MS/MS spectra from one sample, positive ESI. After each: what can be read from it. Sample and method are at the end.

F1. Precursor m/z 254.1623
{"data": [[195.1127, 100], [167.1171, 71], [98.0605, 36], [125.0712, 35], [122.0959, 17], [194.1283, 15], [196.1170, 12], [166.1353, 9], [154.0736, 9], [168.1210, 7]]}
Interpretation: Tentatively Verpacamide A, NC(N)=NCCCC1NC(=O)C2CCCN2C1=O or a related isomer (C11H19N5O2, [M+H]+). Class: Carboxylic acids and derivatives. Observed at 0.4 min.
Candidates for C11H19N5O2 [M+H]+, with the chance of each: Verpacamide A, NC(N)=NCCCC1NC(=O)C2CCCN2C1=O 0.67; something else 0.33
Peak formulas, by exact mass: 195.1127 = C10H15N2O2+ (CH5N3 lost); 194.1283 = C10H16N3O+ (CH4N2O lost); 167.1171 = C9H15N2O+ (C2H5N3O lost); 166.1353 = C9H16N3+ (C2H4N2O2 lost); 154.0736 = C5H8N5O+ (C6H12O lost); 125.0712 = C6H9N2O+ (C5H11N3O lost); 122.0959 = C8H12N+ (C3H8N4O2 lost); 98.0605 = C5H8NO+ (C6H12N4O lost)

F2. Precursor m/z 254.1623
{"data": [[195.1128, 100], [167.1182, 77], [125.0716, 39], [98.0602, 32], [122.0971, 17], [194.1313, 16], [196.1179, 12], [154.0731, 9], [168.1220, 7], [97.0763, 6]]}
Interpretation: Tentatively Verpacamide A, NC(N)=NCCCC1NC(=O)C2CCCN2C1=O or a related isomer (C11H19N5O2, [M+H]+). Class: Carboxylic acids and derivatives. Observed at 0.4 min.
Candidates for C11H19N5O2 [M+H]+, with the chance of each: Verpacamide A, NC(N)=NCCCC1NC(=O)C2CCCN2C1=O 0.67; something else 0.33
Peak formulas, by exact mass: 195.1128 = C10H15N2O2+ (CH5N3 lost); 194.1313 = C10H16N3O+ (CH4N2O lost); 167.1182 = C9H15N2O+ (C2H5N3O lost); 154.0731 = C5H8N5O+ (C6H12O lost); 125.0716 = C6H9N2O+ (C5H11N3O lost); 122.0971 = C8H12N+ (C3H8N4O2 lost); 98.0602 = C5H8NO+ (C6H12N4O lost); 97.0763 = C5H9N2+ (C6H11N3O2 lost)

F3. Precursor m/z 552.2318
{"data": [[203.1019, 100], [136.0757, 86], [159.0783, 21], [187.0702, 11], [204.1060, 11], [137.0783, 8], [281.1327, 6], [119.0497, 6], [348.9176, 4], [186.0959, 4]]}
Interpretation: Tentatively CC(NC(=O)C(N)CC(=O)O)C(=O)NC(Cc1ccc(O)cc1)C(=O)N1CCCC1C(=O)NC(CO)C(=O)O or a related isomer (C24H33N5O10, [M+H]+). Class: Polypeptides. Observed at 1.3 min.
Candidates for C24H33N5O10 [M+H]+, with the chance of each: CC(NC(=O)C(N)CC(=O)O)C(=O)NC(Cc1ccc(O)cc1)C(=O)N1CCCC1C(=O)NC(CO)C(=O)O 0.53; something else 0.47
Peak formulas, by exact mass: 203.1019 = C8H15N2O4+; 159.0783 = C6H11N2O3+; 136.0757 = C8H10NO+; 119.0497 = C8H7O+

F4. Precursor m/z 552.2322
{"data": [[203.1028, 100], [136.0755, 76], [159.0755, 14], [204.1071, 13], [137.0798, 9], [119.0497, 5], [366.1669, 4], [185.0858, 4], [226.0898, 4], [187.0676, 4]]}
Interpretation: Tentatively CC(NC(=O)C(N)CC(=O)O)C(=O)NC(Cc1ccc(O)cc1)C(=O)N1CCCC1C(=O)NC(CO)C(=O)O or a related isomer (C24H33N5O10, [M+H]+). Class: Polypeptides. Observed at 1.3 min.
Candidates for C24H33N5O10 [M+H]+, with the chance of each: CC(NC(=O)C(N)CC(=O)O)C(=O)NC(Cc1ccc(O)cc1)C(=O)N1CCCC1C(=O)NC(CO)C(=O)O 0.53; something else 0.47
Peak formulas, by exact mass: 203.1028 = C8H15N2O4+; 136.0755 = C8H10NO+; 119.0497 = C8H7O+

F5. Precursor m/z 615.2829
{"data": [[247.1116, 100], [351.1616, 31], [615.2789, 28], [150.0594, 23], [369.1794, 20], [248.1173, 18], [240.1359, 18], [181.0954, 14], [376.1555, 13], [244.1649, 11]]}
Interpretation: Ion C26H43N6O9S+, likely [M+H]+ of C26H42N6O9S; structure open. Class: Polypeptides. A better scan would help confirm this. Observed at 1.4 min.
Candidates for C26H42N6O9S [M+H]+, with the chance of each: CSCCC(NC(=O)C1CCCN1C(=O)C(CCC(=O)O)NC(=O)C(CCCCN)NC(=O)C1CCC(=O)N1)C(=O)O (in silico) 0.18; something else 0.82
Peak formulas, by exact mass: 615.2789 = C26H43N6O9S+ precursor; 244.1649 = C11H22N3O3+; 150.0594 = C5H12NO2S+

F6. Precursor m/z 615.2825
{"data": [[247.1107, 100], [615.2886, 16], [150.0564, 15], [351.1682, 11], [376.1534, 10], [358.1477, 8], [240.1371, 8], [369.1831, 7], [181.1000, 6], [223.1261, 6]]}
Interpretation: Ion C26H43N6O9S+, likely [M+H]+ of C26H42N6O9S; structure open. A better scan would help confirm this. Observed at 1.5 min.
Candidates for C26H42N6O9S [M+H]+, with the chance of each: CSCCC(NC(=O)C1CCCN1C(=O)C(CCC(=O)O)NC(=O)C(CCCCN)NC(=O)C1CCC(=O)N1)C(=O)O (in silico) 0.17; something else 0.83
Peak formulas, by exact mass: 615.2886 = C26H43N6O9S+ precursor; 223.1261 = C12H19N2S+; 150.0564 = C8H8NO2+

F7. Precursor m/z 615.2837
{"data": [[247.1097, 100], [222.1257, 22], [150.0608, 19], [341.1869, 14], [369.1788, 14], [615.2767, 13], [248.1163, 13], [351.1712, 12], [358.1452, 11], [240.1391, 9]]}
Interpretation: Ion C26H43N6O9S+, likely [M+H]+ of C26H42N6O9S; structure open. Class: Polypeptides. Observed at 2.0 min.
Candidates for C26H42N6O9S [M+H]+, with the chance of each: CSCCC(NC(=O)C1CCCN1C(=O)C(CCC(=O)O)NC(=O)C(CCCCN)NC(=O)C1CCC(=O)N1)C(=O)O (in silico) 0.23; something else 0.77

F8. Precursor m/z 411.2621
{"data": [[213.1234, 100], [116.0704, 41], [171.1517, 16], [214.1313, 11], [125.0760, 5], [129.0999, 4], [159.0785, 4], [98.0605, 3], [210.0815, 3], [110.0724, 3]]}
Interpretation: Likely CC(C)C(N)C(=O)NC(C(=O)N1CCCC1C(=O)N1CCCC1C(=O)O)C(C)C or a close isomer (C20H34N4O5, [M+H]+). Class: Polypeptides. Observed at 2.1 min.
Candidates for C20H34N4O5 [M+H]+, with the chance of each: CC(C)C(N)C(=O)NC(C(=O)N1CCCC1C(=O)N1CCCC1C(=O)O)C(C)C 0.76; something else 0.24
Peak formulas, by exact mass: 213.1234 = C10H17N2O3+ (C10H18N2O2 lost); 116.0704 = C5H10NO2+

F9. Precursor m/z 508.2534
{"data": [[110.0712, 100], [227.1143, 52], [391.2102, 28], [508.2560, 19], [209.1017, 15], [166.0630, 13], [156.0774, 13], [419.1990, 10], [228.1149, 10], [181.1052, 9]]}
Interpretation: Ion C22H34N7O7+, likely [M+H]+ of C22H33N7O7; structure open. Observed at 2.3 min.
Peak formulas, by exact mass: 508.2560 = C22H34N7O7+ precursor; 391.2102 = C18H27N6O4+ (C4H7NO3 lost); 156.0774 = C6H10N3O2+; 110.0712 = C5H8N3+

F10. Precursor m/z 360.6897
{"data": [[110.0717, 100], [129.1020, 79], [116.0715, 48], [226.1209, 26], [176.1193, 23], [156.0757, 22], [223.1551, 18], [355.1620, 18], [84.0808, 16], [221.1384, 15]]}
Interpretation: Fragments with one fitting formula: 116.0715 C5H10NO2+, 84.0808 C5H10N+. Commonly read as 84.0808 (lysine or pipecolate immonium), though other structures fit. No formula scored well. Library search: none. Observed at 2.3 min.

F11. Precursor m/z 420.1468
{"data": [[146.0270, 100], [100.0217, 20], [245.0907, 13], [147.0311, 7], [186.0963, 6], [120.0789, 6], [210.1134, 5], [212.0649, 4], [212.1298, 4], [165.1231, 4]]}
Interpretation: Ion C16H26N3O8S+, likely [M+H]+ of C16H25N3O8S; structure open. Observed at 2.4 min.
Peak formulas, by exact mass: 245.0907 = C13H13N2O3+ (C3H13NO5S lost); 212.1298 = C11H18NO3+; 210.1134 = C11H16NO3+; 186.0963 = C9H16NOS+; 165.1231 = C6H17N2O3+; 146.0270 = C5H8NO2S+; 100.0217 = C4H6NS+

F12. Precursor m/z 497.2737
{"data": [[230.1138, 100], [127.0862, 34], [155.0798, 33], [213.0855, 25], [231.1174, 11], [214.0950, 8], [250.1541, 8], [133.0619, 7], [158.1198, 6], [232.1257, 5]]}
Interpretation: Tentatively CCC(C)C(NC(=O)C1CCCN1C(=O)CN)C(=O)N1CCCC1C(=O)NC(CC(N)=O)C(=O)O or a related isomer (C22H36N6O7, [M+H]+). Class: Polypeptides. Observed at 2.4 min.
Candidates for C22H36N6O7 [M+H]+, with the chance of each: CCC(C)C(NC(=O)C1CCCN1C(=O)CN)C(=O)N1CCCC1C(=O)NC(CC(N)=O)C(=O)O 0.30; CC(C)CC(NC(=O)C1CCCN1C(=O)CN)C(=O)N1CCCC1C(=O)NC(CC(N)=O)C(=O)O (in silico) 0.10; something else 0.60
Peak formulas, by exact mass: 230.1138 = C9H16N3O4+; 133.0619 = C4H9N2O3+; 127.0862 = C6H11N2O+

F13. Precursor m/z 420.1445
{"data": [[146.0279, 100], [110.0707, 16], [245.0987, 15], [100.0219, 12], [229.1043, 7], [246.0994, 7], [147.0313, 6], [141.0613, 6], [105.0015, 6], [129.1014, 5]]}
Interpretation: Ion C16H26N3O8S+, likely [M+H]+ of C16H25N3O8S; structure open. A better scan would help confirm this. Observed at 2.4 min.
Peak formulas, by exact mass: 146.0279 = C5H8NO2S+; 129.1014 = C6H13N2O+; 110.0707 = C5H8N3+; 105.0015 = C3H5O2S+; 100.0219 = C4H6NS+

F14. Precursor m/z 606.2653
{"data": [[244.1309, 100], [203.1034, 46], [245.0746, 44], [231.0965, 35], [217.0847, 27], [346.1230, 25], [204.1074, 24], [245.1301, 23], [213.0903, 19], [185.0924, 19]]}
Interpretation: Ion C24H40N5O13+, likely [M+H]+ of C24H39N5O13; structure open. Observed at 2.4 min.
Peak formulas, by exact mass: 213.0903 = C14H13O2+; 204.1074 = C6H14N5O3+; 203.1034 = C8H15N2O4+; 185.0924 = C8H13N2O3+

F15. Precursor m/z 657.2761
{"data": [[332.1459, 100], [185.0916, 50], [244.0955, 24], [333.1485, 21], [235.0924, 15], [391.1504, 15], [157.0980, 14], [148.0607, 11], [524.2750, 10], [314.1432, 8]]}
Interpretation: Ion C27H41N6O13+, likely [M+H]+ of C27H40N6O13; structure open. A better scan would help confirm this. Observed at 2.5 min.
Candidates for C27H40N6O13 [M+H]+, with the chance of each: CC(C)C(NC(=O)C(CC(=O)O)NC(=O)C1CCC(=O)N1)C(=O)N1CCCC1C(=O)NC(CO)C(=O)NC(CCC(=O)O)C(=O)O (in silico) 0.18; something else 0.82
Peak formulas, by exact mass: 524.2750 = C24H38N5O8+ (C3H3NO5 lost); 185.0916 = C8H13N2O3+; 157.0980 = C7H13N2O2+

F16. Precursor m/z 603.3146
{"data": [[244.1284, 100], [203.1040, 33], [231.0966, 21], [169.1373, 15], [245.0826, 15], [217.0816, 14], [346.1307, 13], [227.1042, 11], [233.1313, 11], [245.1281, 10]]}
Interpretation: Tentatively CC(C)C(N)C(=O)N1CCCC1C(=O)NC(Cc1ccc(O)cc1)C(=O)N1CCCC1C(=O)NC(CCC(N)=O)C(=O)O or a related isomer (C29H42N6O8, [M+H]+). Class: Polypeptides. A better scan would help confirm this. Observed at 2.5 min.
Candidates for C29H42N6O8 [M+H]+, with the chance of each: CC(C)C(N)C(=O)N1CCCC1C(=O)NC(Cc1ccc(O)cc1)C(=O)N1CCCC1C(=O)NC(CCC(N)=O)C(=O)O 0.70; something else 0.30
Peak formulas, by exact mass: 346.1307 = C18H20NO6+; 245.1281 = C14H17N2O2+

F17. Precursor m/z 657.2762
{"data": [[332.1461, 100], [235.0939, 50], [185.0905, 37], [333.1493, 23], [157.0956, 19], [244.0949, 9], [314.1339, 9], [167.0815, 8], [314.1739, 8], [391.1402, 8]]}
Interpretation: Ion C27H41N6O13+, likely [M+H]+ of C27H40N6O13; structure open. A better scan would help confirm this. Observed at 2.5 min.
Candidates for C27H40N6O13 [M+H]+, with the chance of each: CC(C)C(NC(=O)C(CC(=O)O)NC(=O)C1CCC(=O)N1)C(=O)N1CCCC1C(=O)NC(CO)C(=O)NC(CCC(=O)O)C(=O)O (in silico) 0.18; something else 0.82
Peak formulas, by exact mass: 167.0815 = C8H11N2O2+

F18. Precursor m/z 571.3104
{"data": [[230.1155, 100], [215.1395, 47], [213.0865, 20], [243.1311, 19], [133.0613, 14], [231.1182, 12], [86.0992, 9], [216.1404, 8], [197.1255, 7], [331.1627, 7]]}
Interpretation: Best ion formula, uncertain: C25H43N6O9+. Observed at 2.5 min.
Candidates for C25H42N6O9 [M+H]+, with the chance of each: CCC(C)C(NC(=O)C(N)CCC(=O)O)C(=O)NC(C(=O)N1CCCC1C(=O)NC(CC(N)=O)C(=O)O)C(C)C 0.29; something else 0.71
Peak formulas, by exact mass: 243.1311 = C6H19N4O6+; 215.1395 = C10H19N2O3+; 197.1255 = C5H17N4O4+; 133.0613 = C4H9N2O3+

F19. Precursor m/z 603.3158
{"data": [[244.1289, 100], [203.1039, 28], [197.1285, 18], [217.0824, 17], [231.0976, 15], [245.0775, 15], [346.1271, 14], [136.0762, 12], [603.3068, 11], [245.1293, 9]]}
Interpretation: Likely CC(C)C(N)C(=O)N1CCCC1C(=O)NC(Cc1ccc(O)cc1)C(=O)N1CCCC1C(=O)NC(CCC(N)=O)C(=O)O or a close isomer (C29H42N6O8, [M+H]+). Observed at 2.5 min.
Candidates for C29H42N6O8 [M+H]+, with the chance of each: CC(C)C(N)C(=O)N1CCCC1C(=O)NC(Cc1ccc(O)cc1)C(=O)N1CCCC1C(=O)NC(CCC(N)=O)C(=O)O 0.72; something else 0.28
Peak formulas, by exact mass: 244.1289 = C10H18N3O4+; 197.1285 = C10H17N2O2+; 136.0762 = C8H10NO+

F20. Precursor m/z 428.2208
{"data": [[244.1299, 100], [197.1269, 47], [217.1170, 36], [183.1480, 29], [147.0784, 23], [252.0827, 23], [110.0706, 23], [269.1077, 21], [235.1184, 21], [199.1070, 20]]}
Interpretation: Best ion formula, uncertain: C19H31N4O7+. The selected precursor is its M+1 isotope peak. Observed at 2.5 min.

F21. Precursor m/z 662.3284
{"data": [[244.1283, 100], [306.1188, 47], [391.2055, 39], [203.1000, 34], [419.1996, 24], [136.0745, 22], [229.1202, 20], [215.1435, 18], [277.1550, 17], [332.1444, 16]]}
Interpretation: Ion C29H44N9O9+, likely [M+H]+ of C29H43N9O9; structure open. Class: Polypeptides. A better scan would help confirm this. Observed at 2.6 min.
Candidates for C29H43N9O9 [M+H]+, with the chance of each: CC(C)CC(NC(=O)CNC(=O)C(Cc1cnc[nH]1)NC(=O)C1CCC(=O)N1)C(=O)N1CCCC1C(=O)NC(CCC(N)=O)C(=O)O (in silico) 0.11; CCC(C)C(NC(=O)CNC(=O)C(Cc1cnc[nH]1)NC(=O)C1CCC(=O)N1)C(=O)N1CCCC1C(=O)NC(CCC(N)=O)C(=O)O (in silico) 0.08; something else 0.81
Peak formulas, by exact mass: 215.1435 = C15H19O+

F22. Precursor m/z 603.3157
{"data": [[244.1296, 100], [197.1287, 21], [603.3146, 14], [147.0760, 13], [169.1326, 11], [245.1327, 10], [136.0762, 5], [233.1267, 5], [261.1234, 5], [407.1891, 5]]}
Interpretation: Likely CC(C)C(N)C(=O)N1CCCC1C(=O)NC(Cc1ccc(O)cc1)C(=O)N1CCCC1C(=O)NC(CCC(N)=O)C(=O)O or a close isomer (C29H42N6O8, [M+H]+). Class: Polypeptides. Observed at 2.6 min.
Candidates for C29H42N6O8 [M+H]+, with the chance of each: CC(C)C(N)C(=O)N1CCCC1C(=O)NC(Cc1ccc(O)cc1)C(=O)N1CCCC1C(=O)NC(CCC(N)=O)C(=O)O 0.78; something else 0.22
Peak formulas, by exact mass: 603.3146 = C29H43N6O8+ precursor; 261.1234 = C14H17N2O3+; 244.1296 = C10H18N3O4+; 197.1287 = C10H17N2O2+; 147.0760 = C5H11N2O3+; 136.0762 = C8H10NO+

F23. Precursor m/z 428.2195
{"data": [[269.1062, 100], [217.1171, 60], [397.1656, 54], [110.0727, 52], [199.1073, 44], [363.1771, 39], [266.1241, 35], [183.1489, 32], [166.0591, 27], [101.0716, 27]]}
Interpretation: Fragments with one fitting formula: 101.0716 C4H9N2O+. Ranked ion formulas (unconfirmed): C23H30N3O5+ 0.17. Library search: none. Observed at 2.6 min.

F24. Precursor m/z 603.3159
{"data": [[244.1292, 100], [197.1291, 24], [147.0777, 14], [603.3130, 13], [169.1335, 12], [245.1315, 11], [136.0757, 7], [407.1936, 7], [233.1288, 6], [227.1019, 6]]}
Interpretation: Likely CC(C)C(N)C(=O)N1CCCC1C(=O)NC(Cc1ccc(O)cc1)C(=O)N1CCCC1C(=O)NC(CCC(N)=O)C(=O)O or a close isomer (C29H42N6O8, [M+H]+). Class: Polypeptides. Observed at 2.6 min.
Candidates for C29H42N6O8 [M+H]+, with the chance of each: CC(C)C(N)C(=O)N1CCCC1C(=O)NC(Cc1ccc(O)cc1)C(=O)N1CCCC1C(=O)NC(CCC(N)=O)C(=O)O 0.79; something else 0.21
Peak formulas, by exact mass: 603.3130 = C29H43N6O8+ precursor; 244.1292 = C10H18N3O4+; 233.1288 = C13H17N2O2+; 197.1291 = C10H17N2O2+; 169.1335 = C9H17N2O+; 147.0777 = C5H11N2O3+; 136.0757 = C8H10NO+

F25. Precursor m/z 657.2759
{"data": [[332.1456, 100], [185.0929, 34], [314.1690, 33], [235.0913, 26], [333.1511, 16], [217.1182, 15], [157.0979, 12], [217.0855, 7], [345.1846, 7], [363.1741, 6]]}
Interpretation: Ion C27H41N6O13+, likely [M+H]+ of C27H40N6O13; structure open. Observed at 2.6 min.
Candidates for C27H40N6O13 [M+H]+, with the chance of each: CC(C)C(NC(=O)C(CC(=O)O)NC(=O)C1CCC(=O)N1)C(=O)N1CCCC1C(=O)NC(CO)C(=O)NC(CCC(=O)O)C(=O)O (in silico) 0.22; something else 0.78
Peak formulas, by exact mass: 235.0913 = C8H15N2O6+; 185.0929 = C8H13N2O3+; 157.0979 = C7H13N2O2+

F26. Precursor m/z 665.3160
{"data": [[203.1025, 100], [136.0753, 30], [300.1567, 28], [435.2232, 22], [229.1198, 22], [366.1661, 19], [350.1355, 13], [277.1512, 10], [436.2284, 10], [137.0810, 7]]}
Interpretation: Ion C30H45N6O11+, likely [M+H]+ of C30H44N6O11; structure open. Observed at 2.7 min.
Peak formulas, by exact mass: 277.1512 = C10H21N4O5+; 136.0753 = C8H10NO+

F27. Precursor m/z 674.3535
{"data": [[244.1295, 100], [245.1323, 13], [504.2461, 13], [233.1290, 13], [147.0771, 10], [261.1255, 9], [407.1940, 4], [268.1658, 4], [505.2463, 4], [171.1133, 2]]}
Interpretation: Tentatively CC(N)C(=O)NC(C(=O)N1CCCC1C(=O)NC(Cc1ccc(O)cc1)C(=O)N1CCCC1C(=O)NC(CCC(N)=O)C(=O)O)C(C)C or a related isomer (C32H47N7O9, [M+H]+). Observed at 2.7 min.
Candidates for C32H47N7O9 [M+H]+, with the chance of each: CC(N)C(=O)NC(C(=O)N1CCCC1C(=O)NC(Cc1ccc(O)cc1)C(=O)N1CCCC1C(=O)NC(CCC(N)=O)C(=O)O)C(C)C 0.51; something else 0.49
Peak formulas, by exact mass: 233.1290 = C13H17N2O2+; 147.0771 = C5H11N2O3+

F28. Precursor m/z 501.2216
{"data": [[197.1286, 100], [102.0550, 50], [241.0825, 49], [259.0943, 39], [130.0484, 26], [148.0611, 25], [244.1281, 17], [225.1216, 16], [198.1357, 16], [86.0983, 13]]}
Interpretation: Ion C21H33N4O10+, likely [M+H]+ of C21H32N4O10; structure open. Class: Polypeptides. Observed at 2.7 min.
Candidates for C21H32N4O10 [M+H]+, with the chance of each: CCC(C)C(NC(=O)C1CCC(=O)N1)C(=O)NC(CCC(=O)O)C(=O)NC(CCC(=O)O)C(=O)O (in silico) 0.06; CC(C)CC(NC(=O)C1CCC(=O)N1)C(=O)NC(CCC(=O)O)C(=O)NC(CCC(=O)O)C(=O)O (in silico) 0.06; something else 0.88
Peak formulas, by exact mass: 244.1281 = C10H18N3O4+; 241.0825 = C10H13N2O5+; 197.1286 = C10H17N2O2+; 148.0611 = C5H10NO4+; 102.0550 = C4H8NO2+; 86.0983 = C5H12N+

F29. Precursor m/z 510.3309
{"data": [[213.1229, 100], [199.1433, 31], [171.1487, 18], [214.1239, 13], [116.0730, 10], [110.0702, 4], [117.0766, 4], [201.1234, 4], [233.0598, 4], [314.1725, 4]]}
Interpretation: Likely CC(C)C(N)C(=O)NC(C(=O)NC(C(=O)N1CCCC1C(=O)N1CCCC1C(=O)O)C(C)C)C(C)C or a close isomer (C25H43N5O6, [M+H]+). Class: Polypeptides. Observed at 2.7 min.
Candidates for C25H43N5O6 [M+H]+, with the chance of each: CC(C)C(N)C(=O)NC(C(=O)NC(C(=O)N1CCCC1C(=O)N1CCCC1C(=O)O)C(C)C)C(C)C 0.74; something else 0.26
Peak formulas, by exact mass: 233.0598 = C16H9O2+; 213.1229 = C10H17N2O3+; 201.1234 = C9H17N2O3+; 199.1433 = C10H19N2O2+; 171.1487 = C9H19N2O+; 110.0702 = C5H8N3+

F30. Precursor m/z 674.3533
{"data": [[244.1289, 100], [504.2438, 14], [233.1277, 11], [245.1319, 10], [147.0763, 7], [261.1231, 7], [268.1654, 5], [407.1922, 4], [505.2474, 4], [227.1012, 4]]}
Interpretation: Tentatively CC(N)C(=O)NC(C(=O)N1CCCC1C(=O)NC(Cc1ccc(O)cc1)C(=O)N1CCCC1C(=O)NC(CCC(N)=O)C(=O)O)C(C)C or a related isomer (C32H47N7O9, [M+H]+). Observed at 2.7 min.
Candidates for C32H47N7O9 [M+H]+, with the chance of each: CC(N)C(=O)NC(C(=O)N1CCCC1C(=O)NC(Cc1ccc(O)cc1)C(=O)N1CCCC1C(=O)NC(CCC(N)=O)C(=O)O)C(C)C 0.51; something else 0.49
Peak formulas, by exact mass: 268.1654 = C13H22N3O3+; 261.1231 = C14H17N2O3+; 233.1277 = C13H17N2O2+; 147.0763 = C5H11N2O3+

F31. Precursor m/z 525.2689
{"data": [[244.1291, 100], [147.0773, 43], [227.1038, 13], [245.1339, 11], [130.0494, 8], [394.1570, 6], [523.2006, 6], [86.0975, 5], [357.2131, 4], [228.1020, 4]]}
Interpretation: Ion C23H37N6O8+, likely [M+H]+ of C23H36N6O8; structure open. Class: Polypeptides. Observed at 2.8 min.
Candidates for C23H36N6O8 [M+H]+, with the chance of each: CC(C)CC(NC(=O)CNC(=O)C1CCC(=O)N1)C(=O)N1CCCC1C(=O)NC(CCC(N)=O)C(=O)O (in silico) 0.06; CCC(C)C(NC(=O)CNC(=O)C1CCC(=O)N1)C(=O)N1CCCC1C(=O)NC(CCC(N)=O)C(=O)O (in silico) 0.04; something else 0.90
Peak formulas, by exact mass: 394.1570 = C18H24N3O7+ (C5H13N3O lost); 244.1291 = C10H18N3O4+; 228.1020 = C14H14NO2+; 147.0773 = C5H11N2O3+; 130.0494 = C5H8NO3+; 86.0975 = C5H12N+

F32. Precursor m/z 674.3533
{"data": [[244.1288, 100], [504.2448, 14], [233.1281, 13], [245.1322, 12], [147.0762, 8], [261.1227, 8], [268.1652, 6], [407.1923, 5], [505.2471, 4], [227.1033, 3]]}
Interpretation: Tentatively CC(N)C(=O)NC(C(=O)N1CCCC1C(=O)NC(Cc1ccc(O)cc1)C(=O)N1CCCC1C(=O)NC(CCC(N)=O)C(=O)O)C(C)C or a related isomer (C32H47N7O9, [M+H]+). Observed at 2.8 min.
Candidates for C32H47N7O9 [M+H]+, with the chance of each: CC(N)C(=O)NC(C(=O)N1CCCC1C(=O)NC(Cc1ccc(O)cc1)C(=O)N1CCCC1C(=O)NC(CCC(N)=O)C(=O)O)C(C)C 0.51; something else 0.49
Peak formulas, by exact mass: 268.1652 = C13H22N3O3+; 233.1281 = C13H17N2O2+; 147.0762 = C5H11N2O3+

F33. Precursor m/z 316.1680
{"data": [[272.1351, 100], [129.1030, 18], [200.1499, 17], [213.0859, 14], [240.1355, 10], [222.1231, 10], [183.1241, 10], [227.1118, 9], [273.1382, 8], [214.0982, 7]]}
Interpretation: Ranked ion formulas (unconfirmed): C14H26N3O3S+ 0.17. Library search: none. Observed at 2.8 min.

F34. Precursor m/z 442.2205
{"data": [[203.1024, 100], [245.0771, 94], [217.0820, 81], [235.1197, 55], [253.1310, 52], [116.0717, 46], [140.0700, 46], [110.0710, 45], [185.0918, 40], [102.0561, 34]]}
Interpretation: Fragments with one fitting formula: 116.0717 C5H10NO2+, 102.0561 C4H8NO2+. No formula scored well. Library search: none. Observed at 2.8 min.

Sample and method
Mass spectrometer: maXis
Treatment: Chenodeoxycholic acid
Setting: bioreactor
Time: 3 h
Data set: Bile Acid Bioreactor Samples
Tags: Bile Acids
MassIVE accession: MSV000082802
